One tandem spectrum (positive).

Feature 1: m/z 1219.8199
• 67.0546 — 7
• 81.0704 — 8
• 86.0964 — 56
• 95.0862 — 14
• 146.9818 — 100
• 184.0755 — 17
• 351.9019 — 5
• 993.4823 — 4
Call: Low-mass fragments fit 95.0862 C7H11+, 86.0964 C5H12N+, 81.0704 C6H9+, 67.0546 C5H7+. Retention time: 6.4 min.

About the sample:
Species: Homo sapiens
Acquired on: Q Exactive
Study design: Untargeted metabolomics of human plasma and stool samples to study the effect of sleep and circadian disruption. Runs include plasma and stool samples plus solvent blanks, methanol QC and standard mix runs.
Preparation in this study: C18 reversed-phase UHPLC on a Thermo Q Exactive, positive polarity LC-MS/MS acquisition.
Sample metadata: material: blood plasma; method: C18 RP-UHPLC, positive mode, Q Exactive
Data set: ONR HumanStudy
